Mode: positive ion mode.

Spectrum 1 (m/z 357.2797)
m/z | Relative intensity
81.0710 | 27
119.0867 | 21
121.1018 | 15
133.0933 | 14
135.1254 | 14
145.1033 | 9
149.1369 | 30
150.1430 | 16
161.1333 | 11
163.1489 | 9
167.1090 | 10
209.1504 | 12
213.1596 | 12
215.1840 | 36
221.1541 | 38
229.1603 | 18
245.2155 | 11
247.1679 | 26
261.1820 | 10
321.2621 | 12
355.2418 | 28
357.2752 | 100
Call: Small ions: 163.1489 C12H19+, 161.1333 C12H17+, 121.1018 C9H13+, 119.0867 C9H11+, 81.0710 C6H9+. Formula: undetermined. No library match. Eluted at 600 s.

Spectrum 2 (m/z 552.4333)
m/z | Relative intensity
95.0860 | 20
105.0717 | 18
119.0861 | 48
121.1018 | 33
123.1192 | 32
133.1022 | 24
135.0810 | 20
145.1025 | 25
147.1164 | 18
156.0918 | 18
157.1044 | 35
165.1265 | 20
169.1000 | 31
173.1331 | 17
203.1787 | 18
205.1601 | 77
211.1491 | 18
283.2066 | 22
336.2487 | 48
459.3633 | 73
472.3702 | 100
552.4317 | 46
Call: Small ions: 173.1331 C13H17+, 145.1025 C11H13+, 133.1022 C10H13+, 121.1018 C9H13+, 119.0861 C9H11+, 95.0860 C7H11+. Formula: undetermined. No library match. Eluted at 603 s.

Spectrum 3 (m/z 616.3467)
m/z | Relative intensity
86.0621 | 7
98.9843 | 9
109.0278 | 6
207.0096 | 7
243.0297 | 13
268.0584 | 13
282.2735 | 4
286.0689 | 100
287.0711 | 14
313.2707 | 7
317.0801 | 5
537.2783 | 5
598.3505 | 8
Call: C27H55NO12P+; most likely C27H54NO12P as [M+H]+. No structure assigned. Eluted at 607 s.
Peak formulas, by exact mass: 317.0801 = C13H18O7P+ | 286.0689 = C8H17NO8P+ | 268.0584 = C8H15NO7P+ | 243.0297 = C13H7O5+ | 98.9843 = H4O4P+

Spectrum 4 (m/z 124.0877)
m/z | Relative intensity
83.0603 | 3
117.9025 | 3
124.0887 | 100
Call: Best ion formula, uncertain: C6H10N3+. A better scan would help confirm this. Eluted at 608 s.
Peak formulas, by exact mass: 124.0887 = precursor | 83.0603 = C4H7N2+ loss of C2H3N

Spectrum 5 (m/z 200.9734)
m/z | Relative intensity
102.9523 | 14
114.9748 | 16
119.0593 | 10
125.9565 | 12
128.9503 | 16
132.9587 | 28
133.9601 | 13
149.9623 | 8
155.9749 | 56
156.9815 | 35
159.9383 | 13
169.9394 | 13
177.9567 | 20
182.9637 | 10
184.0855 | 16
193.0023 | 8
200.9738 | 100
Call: Reads as inorganic or metal-containing ion. A better scan would help confirm this. Eluted at 611 s.

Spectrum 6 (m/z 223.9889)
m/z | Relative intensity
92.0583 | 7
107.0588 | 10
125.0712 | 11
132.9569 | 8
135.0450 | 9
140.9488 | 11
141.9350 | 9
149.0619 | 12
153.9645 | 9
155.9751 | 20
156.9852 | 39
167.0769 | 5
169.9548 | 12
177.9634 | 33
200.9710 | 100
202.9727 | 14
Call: Reads as inorganic or metal-containing ion. Eluted at 611 s.

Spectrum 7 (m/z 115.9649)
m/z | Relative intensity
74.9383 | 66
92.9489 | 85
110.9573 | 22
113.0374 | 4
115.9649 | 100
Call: Reads as inorganic or metal-containing ion. Eluted at 616 s.

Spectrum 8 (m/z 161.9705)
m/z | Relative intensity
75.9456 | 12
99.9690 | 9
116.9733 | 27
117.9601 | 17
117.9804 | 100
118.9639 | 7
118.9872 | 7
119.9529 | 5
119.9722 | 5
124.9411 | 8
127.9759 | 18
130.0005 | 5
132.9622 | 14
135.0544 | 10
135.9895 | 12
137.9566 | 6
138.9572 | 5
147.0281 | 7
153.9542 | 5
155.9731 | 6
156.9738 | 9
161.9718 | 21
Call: Reads as inorganic or metal-containing ion. A better scan would help confirm this. Eluted at 616 s.

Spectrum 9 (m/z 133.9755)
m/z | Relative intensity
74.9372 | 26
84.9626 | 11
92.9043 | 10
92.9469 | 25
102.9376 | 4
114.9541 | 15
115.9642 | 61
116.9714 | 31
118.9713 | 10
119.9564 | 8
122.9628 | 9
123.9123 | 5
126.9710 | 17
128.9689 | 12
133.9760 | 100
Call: Reads as inorganic or metal-containing ion. Eluted at 617 s.

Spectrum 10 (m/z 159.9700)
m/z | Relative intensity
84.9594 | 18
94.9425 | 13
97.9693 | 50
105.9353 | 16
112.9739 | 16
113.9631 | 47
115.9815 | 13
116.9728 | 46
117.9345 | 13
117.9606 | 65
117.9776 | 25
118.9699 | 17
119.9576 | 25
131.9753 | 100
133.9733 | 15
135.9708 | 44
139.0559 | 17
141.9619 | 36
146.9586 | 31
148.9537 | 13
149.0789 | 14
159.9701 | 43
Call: Ion formula C4H2NO4S+; adduct and structure open. Eluted at 618 s.

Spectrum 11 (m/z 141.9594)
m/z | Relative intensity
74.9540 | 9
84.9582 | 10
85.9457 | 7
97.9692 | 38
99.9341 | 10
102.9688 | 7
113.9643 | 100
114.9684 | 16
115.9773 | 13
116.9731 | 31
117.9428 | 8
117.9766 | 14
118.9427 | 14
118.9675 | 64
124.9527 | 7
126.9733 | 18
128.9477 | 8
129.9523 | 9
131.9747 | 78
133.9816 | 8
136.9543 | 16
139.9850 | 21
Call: Reads as inorganic or metal-containing ion. Eluted at 618 s.

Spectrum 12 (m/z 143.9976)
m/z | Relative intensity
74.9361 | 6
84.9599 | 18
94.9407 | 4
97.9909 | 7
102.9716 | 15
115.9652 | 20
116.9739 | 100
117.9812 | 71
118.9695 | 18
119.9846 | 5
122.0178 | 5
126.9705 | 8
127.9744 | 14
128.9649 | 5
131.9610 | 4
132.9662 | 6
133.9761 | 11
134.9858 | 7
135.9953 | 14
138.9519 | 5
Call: Reads as inorganic or metal-containing ion. Eluted at 619 s.

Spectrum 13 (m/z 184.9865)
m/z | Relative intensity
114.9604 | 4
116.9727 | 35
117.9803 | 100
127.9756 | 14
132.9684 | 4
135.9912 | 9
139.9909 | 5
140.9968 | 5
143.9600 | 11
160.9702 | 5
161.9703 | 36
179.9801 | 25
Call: Reads as inorganic or metal-containing ion. Eluted at 619 s.

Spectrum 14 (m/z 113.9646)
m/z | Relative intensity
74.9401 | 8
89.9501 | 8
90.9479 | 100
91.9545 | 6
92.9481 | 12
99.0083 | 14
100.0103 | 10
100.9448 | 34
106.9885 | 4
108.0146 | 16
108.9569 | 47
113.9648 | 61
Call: Likely iron adduct ion: FeC2H4NO+. Eluted at 620 s.

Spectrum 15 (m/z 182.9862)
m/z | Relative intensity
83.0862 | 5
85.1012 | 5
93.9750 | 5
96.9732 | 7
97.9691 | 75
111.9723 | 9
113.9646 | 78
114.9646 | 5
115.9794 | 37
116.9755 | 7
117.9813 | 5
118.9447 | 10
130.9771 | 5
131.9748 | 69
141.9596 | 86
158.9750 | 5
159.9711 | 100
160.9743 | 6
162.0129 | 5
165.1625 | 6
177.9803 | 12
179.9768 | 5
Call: Reads as inorganic or metal-containing ion. Eluted at 624 s.

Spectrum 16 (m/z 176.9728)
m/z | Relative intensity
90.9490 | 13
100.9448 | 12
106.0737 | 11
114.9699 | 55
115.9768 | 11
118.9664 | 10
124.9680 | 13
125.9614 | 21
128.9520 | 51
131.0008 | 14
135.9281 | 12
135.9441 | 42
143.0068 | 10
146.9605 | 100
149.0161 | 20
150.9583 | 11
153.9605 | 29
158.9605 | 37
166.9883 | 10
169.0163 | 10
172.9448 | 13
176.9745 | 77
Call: Reads as inorganic or metal-containing ion. Eluted at 625 s.

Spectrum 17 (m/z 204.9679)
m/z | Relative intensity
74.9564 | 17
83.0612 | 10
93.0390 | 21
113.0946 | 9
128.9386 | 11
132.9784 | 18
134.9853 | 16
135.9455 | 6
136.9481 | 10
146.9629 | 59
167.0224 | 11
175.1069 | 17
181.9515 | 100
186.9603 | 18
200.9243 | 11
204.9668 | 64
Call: Reads as inorganic or metal-containing ion. A better scan would help confirm this. Eluted at 626 s.

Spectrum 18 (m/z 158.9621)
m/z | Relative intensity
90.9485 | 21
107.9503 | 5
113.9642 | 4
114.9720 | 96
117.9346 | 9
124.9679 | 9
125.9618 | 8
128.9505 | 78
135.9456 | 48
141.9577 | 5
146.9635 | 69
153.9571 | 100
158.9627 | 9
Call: Reads as inorganic or metal-containing ion. Eluted at 626 s.

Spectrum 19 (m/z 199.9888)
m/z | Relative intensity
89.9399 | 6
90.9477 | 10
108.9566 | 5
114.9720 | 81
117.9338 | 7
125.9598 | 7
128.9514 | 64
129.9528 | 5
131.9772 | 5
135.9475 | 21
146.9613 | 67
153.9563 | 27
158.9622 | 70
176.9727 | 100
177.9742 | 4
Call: Reads as inorganic or metal-containing ion. Eluted at 627 s.

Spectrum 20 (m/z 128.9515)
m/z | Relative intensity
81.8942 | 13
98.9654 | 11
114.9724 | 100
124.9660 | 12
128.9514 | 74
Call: Likely iron adduct ion: FeC2H3NO2+. A better scan would help confirm this. Eluted at 630 s.

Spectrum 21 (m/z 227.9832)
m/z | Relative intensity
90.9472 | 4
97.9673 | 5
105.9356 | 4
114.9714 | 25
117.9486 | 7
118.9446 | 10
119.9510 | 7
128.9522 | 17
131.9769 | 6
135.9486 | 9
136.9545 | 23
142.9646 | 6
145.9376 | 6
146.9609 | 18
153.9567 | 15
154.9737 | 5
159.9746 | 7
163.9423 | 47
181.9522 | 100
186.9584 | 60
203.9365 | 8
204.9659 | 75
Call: Reads as inorganic or metal-containing ion. Eluted at 630 s.

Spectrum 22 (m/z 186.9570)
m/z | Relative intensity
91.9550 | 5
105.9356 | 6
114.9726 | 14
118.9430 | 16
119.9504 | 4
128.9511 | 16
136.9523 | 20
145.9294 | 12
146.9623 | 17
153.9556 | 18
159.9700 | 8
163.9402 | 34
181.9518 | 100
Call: Reads as inorganic or metal-containing ion. Eluted at 631 s.

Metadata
Organism or sample type: Homo sapiens
MS platform: maXis
Material: feces (swab extract)
Extract: 90% ethanol
Study: AMG 500 09202016
